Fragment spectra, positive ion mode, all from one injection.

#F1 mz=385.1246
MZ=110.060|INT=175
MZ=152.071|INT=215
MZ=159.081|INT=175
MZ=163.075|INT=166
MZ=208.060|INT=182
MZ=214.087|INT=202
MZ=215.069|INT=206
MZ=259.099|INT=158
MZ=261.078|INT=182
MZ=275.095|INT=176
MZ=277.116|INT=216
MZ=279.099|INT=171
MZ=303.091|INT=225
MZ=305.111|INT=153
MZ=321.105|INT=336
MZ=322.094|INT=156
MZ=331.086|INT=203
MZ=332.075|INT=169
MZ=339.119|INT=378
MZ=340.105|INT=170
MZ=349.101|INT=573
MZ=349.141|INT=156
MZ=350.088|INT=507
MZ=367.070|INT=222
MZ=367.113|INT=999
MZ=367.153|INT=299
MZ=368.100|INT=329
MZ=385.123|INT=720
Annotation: Ion formula probably C16H21N2O9+. Observed at 1.2 min.

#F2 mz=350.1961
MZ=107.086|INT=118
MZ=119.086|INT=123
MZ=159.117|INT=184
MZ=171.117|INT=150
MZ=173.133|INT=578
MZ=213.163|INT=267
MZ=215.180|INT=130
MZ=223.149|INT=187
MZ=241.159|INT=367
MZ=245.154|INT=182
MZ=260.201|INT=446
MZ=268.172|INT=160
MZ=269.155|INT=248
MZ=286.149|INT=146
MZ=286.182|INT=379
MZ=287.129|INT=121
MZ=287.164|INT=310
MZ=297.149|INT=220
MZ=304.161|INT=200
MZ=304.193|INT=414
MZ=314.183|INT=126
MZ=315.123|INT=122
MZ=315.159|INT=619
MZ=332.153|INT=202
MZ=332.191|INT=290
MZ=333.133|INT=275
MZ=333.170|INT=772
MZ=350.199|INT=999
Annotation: Precursor loses NH3 to 333.170, H2O + NH3 to 315.159. Candidate ion formulas, none certain: C19H28NO5+ 0.77. Under C19H28NO5+: peaks explained: 333.170 C19H25O5+, 315.159 C19H23O4+, 297.149 C19H21O3+, 287.164 C18H23O3+, 287.129 C17H19O4+, 260.201 C17H26NO+, 245.154 C16H21O2+, 241.159 C17H21O+, 223.149 C17H19+, 215.180 C16H23+, 213.163 C16H21+, 173.133 C13H17+, 171.117 C13H15+, 159.117 C12H15+, 119.086 C9H11+, 107.086 C8H11+. Observed at 7.1 min.

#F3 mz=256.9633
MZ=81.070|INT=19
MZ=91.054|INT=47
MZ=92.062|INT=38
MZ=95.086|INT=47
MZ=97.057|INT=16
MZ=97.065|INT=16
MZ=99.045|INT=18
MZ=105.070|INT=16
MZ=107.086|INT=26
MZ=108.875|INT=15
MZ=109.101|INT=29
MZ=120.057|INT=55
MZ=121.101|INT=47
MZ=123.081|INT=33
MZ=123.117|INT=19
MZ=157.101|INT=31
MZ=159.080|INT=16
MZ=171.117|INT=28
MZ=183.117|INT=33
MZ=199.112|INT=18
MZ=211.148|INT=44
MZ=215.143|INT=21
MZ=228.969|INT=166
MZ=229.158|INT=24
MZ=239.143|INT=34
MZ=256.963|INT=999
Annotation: Precursor loses CO to 228.969. Observed at 8.7 min.

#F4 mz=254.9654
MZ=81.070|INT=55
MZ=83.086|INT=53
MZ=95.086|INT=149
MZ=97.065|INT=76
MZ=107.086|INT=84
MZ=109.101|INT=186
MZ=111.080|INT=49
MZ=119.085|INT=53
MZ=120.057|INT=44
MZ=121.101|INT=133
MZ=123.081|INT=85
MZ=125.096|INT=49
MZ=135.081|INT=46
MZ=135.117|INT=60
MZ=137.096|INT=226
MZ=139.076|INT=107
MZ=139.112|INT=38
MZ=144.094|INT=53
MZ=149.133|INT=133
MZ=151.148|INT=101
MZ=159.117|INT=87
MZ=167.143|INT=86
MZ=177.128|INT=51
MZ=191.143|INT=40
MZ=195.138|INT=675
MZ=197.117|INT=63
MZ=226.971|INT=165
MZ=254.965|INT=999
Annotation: Precursor loses CO to 226.971. Observed at 8.7 min.

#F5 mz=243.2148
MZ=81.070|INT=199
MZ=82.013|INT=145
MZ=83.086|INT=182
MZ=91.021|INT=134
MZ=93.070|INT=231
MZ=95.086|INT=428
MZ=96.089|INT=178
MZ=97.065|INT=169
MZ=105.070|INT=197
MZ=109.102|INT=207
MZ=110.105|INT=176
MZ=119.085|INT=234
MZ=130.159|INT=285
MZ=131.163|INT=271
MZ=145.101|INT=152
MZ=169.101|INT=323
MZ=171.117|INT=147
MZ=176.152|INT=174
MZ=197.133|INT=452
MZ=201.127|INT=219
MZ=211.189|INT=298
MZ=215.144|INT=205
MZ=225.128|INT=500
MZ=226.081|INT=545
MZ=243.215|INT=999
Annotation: Ion formula C14H28NO2+; adduct and structure open. What was isolated is the M+1 isotope of that ion. Observed at 9.4 min.

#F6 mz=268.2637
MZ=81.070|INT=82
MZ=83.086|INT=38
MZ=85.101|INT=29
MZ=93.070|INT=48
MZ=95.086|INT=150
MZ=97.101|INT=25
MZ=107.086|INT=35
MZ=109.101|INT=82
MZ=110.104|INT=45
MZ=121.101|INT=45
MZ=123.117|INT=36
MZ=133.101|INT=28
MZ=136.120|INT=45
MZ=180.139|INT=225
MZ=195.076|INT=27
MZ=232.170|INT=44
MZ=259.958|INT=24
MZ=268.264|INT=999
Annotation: Ion formula C17H34NO+; adduct and structure open. Confidence 0.99. Observed at 9.7 min.
Peak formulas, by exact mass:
81.070 C6H9+ loss of C11H25NO
83.086 C6H11+ loss of C11H23NO
85.101 C6H13+ loss of C11H21NO
93.070 C7H9+ loss of C10H25NO
95.086 C7H11+ loss of C10H23NO
97.101 C7H13+ loss of C10H21NO
107.086 C8H11+ loss of C9H23NO
109.101 C8H13+ loss of C9H21NO
121.101 C9H13+ loss of C8H21NO
123.117 C9H15+ loss of C8H19NO
133.101 C10H13+ loss of C7H21NO
268.264 precursor

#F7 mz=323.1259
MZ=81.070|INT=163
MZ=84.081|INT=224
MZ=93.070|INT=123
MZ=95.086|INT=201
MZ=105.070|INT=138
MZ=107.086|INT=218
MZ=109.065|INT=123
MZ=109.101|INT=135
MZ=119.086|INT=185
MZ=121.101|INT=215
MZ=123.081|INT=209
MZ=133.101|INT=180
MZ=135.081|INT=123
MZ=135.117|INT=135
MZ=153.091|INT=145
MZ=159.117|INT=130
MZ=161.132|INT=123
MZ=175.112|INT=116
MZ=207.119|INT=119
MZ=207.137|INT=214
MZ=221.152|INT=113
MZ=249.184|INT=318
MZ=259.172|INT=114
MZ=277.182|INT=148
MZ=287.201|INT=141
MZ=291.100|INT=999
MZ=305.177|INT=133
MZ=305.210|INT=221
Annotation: Precursor loses CH4O to 291.100. Fragments with one fitting formula: 161.132 C12H17+, 159.117 C12H15+, 153.091 C9H13O2+, 135.117 C10H15+, 135.081 C9H11O+, 133.101 C10H13+, 123.081 C8H11O+, 121.101 C9H13+, 119.086 C9H11+, 109.101 C8H13+, 109.065 C7H9O+, 107.086 C8H11+, 105.070 C8H9+, 95.086 C7H11+, 93.070 C7H9+, 84.081 C5H10N+, 81.070 C6H9+. Possible markers: 84.081 (lysine or pipecolate immonium). Observed at 9.9 min.

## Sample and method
Source given for the study: environmental samples
Acquired on: Q Exactive
Study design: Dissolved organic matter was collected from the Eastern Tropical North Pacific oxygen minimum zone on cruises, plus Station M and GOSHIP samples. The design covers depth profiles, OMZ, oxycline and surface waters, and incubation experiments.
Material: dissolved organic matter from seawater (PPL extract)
Extract: solid phase extraction (PPL), methanol
Method: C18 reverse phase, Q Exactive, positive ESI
Data set: Lab ETNP 2017 and 2018
